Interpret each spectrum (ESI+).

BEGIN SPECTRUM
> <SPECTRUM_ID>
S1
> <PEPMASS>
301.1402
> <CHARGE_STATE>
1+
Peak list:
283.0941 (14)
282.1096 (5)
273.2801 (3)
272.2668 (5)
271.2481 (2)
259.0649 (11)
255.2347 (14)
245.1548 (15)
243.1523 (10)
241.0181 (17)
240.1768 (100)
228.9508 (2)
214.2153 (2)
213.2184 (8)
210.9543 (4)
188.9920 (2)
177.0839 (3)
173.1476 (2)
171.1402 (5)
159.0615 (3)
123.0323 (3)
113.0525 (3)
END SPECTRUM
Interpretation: The ion is C16H22NaO4+. Another ion of the same compound would help confirm this. RT = 17.3 min

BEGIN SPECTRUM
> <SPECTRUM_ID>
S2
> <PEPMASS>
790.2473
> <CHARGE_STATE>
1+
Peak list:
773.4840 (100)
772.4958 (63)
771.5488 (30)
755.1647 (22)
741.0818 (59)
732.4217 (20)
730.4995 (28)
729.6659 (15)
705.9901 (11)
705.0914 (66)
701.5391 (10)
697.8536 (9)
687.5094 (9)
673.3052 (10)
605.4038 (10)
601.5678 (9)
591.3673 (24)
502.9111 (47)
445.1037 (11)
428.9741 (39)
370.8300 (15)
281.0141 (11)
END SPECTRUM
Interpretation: Likely siloxane background ion. A better scan would help confirm this. RT = 17.2 min

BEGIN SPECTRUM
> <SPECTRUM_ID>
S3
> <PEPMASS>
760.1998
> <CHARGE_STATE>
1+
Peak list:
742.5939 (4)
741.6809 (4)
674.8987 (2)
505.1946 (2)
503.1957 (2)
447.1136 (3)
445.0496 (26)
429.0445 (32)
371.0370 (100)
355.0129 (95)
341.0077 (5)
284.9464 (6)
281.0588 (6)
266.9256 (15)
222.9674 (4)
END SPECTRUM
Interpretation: Likely siloxane background ion. A better scan would help confirm this. RT = 17.7 min

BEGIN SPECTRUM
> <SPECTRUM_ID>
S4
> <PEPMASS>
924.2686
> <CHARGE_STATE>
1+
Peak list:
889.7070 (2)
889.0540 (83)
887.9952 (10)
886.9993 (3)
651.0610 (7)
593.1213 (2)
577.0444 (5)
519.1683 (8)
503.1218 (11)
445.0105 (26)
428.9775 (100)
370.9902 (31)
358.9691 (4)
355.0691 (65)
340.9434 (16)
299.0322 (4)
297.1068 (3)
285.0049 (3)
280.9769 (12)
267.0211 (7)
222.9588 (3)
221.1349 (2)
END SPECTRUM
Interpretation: Likely siloxane background ion. A better scan would help confirm this. RT = 17.6 min

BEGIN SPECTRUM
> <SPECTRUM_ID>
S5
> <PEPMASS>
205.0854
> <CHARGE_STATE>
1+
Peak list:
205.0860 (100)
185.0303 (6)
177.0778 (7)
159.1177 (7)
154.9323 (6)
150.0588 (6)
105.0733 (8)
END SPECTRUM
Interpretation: Tentative composition C12H13O3+. A better scan would help confirm this. RT = 17.6 min

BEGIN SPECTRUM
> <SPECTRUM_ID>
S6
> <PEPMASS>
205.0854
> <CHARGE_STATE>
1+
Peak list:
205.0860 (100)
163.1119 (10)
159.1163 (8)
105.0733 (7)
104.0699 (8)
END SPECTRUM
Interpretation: Tentative composition C12H13O3+. A better scan would help confirm this. RT = 17.5 min

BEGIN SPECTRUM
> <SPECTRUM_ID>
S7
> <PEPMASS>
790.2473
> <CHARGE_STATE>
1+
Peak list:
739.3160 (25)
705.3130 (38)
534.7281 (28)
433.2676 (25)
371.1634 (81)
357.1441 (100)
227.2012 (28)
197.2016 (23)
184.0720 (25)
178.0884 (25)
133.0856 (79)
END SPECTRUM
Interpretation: Likely siloxane background ion. A better scan would help confirm this. RT = 17.2 min

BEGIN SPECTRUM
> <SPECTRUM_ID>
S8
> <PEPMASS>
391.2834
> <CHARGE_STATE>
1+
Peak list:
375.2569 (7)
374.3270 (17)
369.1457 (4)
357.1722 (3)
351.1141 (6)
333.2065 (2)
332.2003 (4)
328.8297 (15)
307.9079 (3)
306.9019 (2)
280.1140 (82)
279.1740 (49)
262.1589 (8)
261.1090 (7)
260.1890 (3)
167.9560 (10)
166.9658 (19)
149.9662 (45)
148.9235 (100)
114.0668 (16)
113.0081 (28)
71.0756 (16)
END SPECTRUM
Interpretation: Tentative composition C24H39O4+. A better scan would help confirm this. Much of the strong signal is not assigned to this ion. RT = 17.7 min

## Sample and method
Acquired on: LTQ Velos ETD
Sample: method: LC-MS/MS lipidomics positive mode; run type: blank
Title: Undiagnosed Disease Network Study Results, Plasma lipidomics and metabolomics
